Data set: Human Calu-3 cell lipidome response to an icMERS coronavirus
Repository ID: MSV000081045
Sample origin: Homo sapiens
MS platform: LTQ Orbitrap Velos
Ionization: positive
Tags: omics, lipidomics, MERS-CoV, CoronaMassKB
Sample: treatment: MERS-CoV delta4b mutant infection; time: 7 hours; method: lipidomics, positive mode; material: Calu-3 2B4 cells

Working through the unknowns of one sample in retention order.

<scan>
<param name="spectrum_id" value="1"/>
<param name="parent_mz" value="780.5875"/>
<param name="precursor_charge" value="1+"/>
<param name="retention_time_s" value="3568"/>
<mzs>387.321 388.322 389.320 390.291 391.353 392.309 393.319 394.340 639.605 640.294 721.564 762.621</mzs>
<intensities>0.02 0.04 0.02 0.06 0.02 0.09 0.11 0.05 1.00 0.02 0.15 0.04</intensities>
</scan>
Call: A weak lead: PE 40:3, C45H84NO8P, [M+H-H2O]+. (p = 0.69).
Peak assignments: 388.322 C25H42NO2+; 639.605 C44H79O2+

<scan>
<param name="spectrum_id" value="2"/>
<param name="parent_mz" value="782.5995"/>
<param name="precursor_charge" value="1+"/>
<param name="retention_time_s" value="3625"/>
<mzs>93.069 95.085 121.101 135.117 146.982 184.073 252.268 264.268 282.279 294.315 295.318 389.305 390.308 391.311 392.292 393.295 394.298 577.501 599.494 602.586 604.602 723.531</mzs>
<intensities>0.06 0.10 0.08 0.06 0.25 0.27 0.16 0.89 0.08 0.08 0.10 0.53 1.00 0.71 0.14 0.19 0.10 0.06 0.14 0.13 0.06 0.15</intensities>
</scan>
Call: By mass alone: 135.117 C10H15+, 121.101 C9H13+, 95.085 C7H11+, 93.069 C7H9+.

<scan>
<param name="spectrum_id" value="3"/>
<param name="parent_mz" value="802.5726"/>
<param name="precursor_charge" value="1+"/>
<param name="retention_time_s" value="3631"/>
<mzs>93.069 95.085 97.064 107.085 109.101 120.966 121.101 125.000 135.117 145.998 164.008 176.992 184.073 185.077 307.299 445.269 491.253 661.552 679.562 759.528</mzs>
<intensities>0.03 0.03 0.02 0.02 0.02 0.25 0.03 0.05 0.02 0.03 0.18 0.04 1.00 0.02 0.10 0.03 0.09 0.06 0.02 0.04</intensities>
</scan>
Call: Best ion formula, uncertain: C45H82NNaO7P+. Class: Glycerophospholipids. (p = 0.88).
Peak assignments: 164.008 C2H8NNaO4P+; 176.992 C3H7NaO5P+; 307.299 C21H39O+; 491.253 C25H41NaO6P+; 661.552 C43H74NaO3+

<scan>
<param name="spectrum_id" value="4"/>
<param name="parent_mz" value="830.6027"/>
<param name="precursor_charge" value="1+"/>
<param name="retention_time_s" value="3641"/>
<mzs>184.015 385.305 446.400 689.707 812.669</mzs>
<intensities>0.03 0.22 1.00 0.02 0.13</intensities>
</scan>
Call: Best ion formula, uncertain: C49H85NO7P+. Class: Glycerophospholipids. A better scan would help confirm this. (p = 0.84).
Peak assignments: 446.400 C29H52NO2+

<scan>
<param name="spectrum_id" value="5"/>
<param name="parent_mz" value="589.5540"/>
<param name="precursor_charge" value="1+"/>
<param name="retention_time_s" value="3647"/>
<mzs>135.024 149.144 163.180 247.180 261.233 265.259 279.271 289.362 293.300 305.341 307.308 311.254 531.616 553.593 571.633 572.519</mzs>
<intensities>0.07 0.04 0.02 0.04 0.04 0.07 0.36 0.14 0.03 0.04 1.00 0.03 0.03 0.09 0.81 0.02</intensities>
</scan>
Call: Ion formula C39H73O3+; adduct and structure open. A better scan would help confirm this. Much of the strong signal is not assigned to this ion.

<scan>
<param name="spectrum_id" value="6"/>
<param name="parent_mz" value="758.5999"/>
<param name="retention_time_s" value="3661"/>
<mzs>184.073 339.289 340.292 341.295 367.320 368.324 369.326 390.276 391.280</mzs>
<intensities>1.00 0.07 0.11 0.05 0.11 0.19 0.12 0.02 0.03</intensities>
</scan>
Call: Best ion formula, uncertain: C43H85NO7P+. A better scan would help confirm this. (p = 0.75).
Peak assignments: 184.073 C5H15NO4P+; 339.289 C21H39O3+; 367.320 C23H43O3+

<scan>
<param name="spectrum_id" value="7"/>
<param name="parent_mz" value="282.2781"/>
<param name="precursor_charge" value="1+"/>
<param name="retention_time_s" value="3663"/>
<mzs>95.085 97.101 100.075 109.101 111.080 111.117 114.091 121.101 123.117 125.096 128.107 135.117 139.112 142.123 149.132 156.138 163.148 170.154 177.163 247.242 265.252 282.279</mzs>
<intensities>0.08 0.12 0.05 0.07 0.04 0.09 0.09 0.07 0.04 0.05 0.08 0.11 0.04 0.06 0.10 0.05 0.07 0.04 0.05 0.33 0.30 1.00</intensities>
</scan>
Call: A weak lead: FA 18:1 amide, C18H35NO, [M+H]+. (p = 0.61).
Peak assignments: 95.085 C7H11+; 97.101 C7H13+; 100.075 C5H10NO+; 109.101 C8H13+; 111.080 C7H11O+; 111.117 C8H15+; 114.091 C6H12NO+; 121.101 C9H13+; 123.117 C9H15+; 125.096 C8H13O+; 128.107 C7H14NO+; 135.117 C10H15+; 139.112 C9H15O+; 142.123 C8H16NO+; 149.132 C11H17+; 156.138 C9H18NO+; 170.154 C10H20NO+; 247.242 C18H31+ (loss of H2O + NH3); 265.252 C18H33O+ (loss of NH3); 282.279 C18H36NO+ precursor

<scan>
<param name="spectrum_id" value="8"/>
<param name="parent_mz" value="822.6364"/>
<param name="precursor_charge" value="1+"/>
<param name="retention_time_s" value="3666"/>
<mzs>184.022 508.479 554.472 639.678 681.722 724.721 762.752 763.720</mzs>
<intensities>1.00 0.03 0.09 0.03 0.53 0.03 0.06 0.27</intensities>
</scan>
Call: Best ion formula, uncertain: C48H89NO7P+. A better scan would help confirm this.

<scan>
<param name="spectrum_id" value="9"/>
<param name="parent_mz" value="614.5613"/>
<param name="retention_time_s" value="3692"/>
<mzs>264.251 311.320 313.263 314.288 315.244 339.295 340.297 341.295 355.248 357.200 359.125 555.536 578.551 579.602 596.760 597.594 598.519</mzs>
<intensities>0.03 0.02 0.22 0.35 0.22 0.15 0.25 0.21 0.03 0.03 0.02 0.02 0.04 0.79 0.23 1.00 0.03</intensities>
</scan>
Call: Likely inorganic or metal-containing ion. (p = 0.80)

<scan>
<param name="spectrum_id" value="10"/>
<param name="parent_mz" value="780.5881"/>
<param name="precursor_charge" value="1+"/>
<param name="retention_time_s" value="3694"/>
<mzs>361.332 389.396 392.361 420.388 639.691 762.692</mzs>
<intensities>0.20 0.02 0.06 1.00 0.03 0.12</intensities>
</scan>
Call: Ion formula C45H83NO7P+; adduct and structure open. Class: Glycerophospholipids. A better scan would help confirm this. (p = 0.93).
Peak assignments: 361.332 C21H45O4+

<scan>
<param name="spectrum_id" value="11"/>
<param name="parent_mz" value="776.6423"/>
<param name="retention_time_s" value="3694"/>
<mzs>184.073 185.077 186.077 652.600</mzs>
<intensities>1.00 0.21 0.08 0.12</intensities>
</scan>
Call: A weak lead: PC O-36:1, C44H88NO7P, [M+H]+. What was isolated is the M+2 isotope of that ion. (p = 0.58)

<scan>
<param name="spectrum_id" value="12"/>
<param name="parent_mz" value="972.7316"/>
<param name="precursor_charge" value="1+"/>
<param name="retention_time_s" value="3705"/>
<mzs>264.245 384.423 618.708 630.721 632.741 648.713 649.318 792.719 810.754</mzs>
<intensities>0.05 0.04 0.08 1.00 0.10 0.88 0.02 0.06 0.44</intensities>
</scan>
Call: Ion formula C54H102NO13+; adduct and structure open. Class: Sphingolipids. A better scan would help confirm this. (p = 0.98).
Peak assignments: 810.754 C50H100NO6+

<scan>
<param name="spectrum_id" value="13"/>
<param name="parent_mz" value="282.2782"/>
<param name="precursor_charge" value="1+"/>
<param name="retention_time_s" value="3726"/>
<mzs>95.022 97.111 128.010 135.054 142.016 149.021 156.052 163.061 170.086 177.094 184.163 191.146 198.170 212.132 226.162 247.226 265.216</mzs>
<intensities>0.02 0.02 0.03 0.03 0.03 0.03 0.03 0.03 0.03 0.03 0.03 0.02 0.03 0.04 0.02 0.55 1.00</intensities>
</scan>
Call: Best ion formula, uncertain: C18H36NO+. Much of the strong signal is not assigned to this ion.

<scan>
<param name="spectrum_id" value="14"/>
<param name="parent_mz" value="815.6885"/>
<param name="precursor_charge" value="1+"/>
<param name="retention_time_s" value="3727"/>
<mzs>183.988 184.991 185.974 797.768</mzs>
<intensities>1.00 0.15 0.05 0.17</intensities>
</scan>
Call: Best ion formula, uncertain: C47H94N2O6P+. What was isolated is the M+2 isotope of that ion.

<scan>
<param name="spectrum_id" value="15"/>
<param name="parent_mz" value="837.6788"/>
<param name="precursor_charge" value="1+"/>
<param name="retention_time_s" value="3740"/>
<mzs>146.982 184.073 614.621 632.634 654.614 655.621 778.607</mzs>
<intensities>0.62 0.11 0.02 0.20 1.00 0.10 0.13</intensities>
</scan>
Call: Likely the lipid SM 42:1;O2 (C47H95N2O6P, [M+Na]+). (p = 0.80).
Peak assignments: 146.982 C2H5NaO4P+; 632.634 C42H82NO2+; 654.614 C42H81NNaO2+; 778.607 C44H86NNaO6P+ (loss of C3H9N)

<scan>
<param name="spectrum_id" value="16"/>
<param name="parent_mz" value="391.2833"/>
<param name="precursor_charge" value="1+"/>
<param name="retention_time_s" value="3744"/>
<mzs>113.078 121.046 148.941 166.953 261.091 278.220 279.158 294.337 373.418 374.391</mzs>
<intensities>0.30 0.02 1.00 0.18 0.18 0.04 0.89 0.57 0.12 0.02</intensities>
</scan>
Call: Likely formula C24H38O4 ([M+H]+, ion C24H39O4+). Much of the strong signal is not assigned to this ion.

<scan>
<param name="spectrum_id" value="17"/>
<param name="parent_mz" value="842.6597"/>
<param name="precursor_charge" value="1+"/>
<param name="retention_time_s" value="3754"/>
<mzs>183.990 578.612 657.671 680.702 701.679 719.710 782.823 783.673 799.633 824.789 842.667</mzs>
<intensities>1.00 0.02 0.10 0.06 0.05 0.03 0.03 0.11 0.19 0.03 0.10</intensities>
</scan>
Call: Best ion formula, uncertain: C48H93NO8P+. A better scan would help confirm this.

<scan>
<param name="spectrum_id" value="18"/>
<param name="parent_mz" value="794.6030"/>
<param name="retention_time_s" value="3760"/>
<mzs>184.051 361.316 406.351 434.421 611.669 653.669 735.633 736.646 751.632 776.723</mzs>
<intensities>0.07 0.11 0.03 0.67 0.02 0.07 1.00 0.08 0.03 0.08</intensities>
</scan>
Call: Ion formula C46H85NO7P+; adduct and structure open. A better scan would help confirm this.

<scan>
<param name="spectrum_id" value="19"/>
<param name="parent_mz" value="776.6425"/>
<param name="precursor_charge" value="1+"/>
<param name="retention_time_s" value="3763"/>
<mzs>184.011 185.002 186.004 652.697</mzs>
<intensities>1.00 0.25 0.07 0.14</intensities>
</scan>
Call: Best ion formula, uncertain: C44H89NO7P+. What was isolated is the M+2 isotope of that ion.

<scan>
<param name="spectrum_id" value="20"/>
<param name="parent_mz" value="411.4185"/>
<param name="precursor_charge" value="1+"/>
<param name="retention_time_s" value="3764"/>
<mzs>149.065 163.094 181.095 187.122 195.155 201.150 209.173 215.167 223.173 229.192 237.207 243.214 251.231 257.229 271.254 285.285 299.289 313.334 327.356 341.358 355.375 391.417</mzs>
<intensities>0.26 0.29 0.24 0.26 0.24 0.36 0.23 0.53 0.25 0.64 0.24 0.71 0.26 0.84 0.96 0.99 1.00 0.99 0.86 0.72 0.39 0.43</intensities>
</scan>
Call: Best ion formula, uncertain: C27H55O2+. A better scan would help confirm this. Much of the strong signal is not assigned to this ion.

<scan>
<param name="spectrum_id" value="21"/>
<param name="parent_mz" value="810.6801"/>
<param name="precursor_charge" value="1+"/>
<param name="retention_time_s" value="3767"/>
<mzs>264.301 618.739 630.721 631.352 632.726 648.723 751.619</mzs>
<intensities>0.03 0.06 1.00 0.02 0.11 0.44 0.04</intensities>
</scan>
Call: Ion formula C48H92NO8+; adduct and structure open. A better scan would help confirm this. Much of the strong signal is not assigned to this ion.

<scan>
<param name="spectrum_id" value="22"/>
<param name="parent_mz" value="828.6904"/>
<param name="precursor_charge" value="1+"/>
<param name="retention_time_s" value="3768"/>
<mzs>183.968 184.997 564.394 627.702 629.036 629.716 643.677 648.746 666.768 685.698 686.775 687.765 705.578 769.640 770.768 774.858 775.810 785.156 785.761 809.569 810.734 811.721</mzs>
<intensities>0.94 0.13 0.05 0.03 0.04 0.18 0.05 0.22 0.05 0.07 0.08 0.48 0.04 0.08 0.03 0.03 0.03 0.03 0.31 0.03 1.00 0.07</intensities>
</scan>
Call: Best ion formula, uncertain: C48H94NO9+. A better scan would help confirm this. Much of the strong signal is not assigned to this ion.
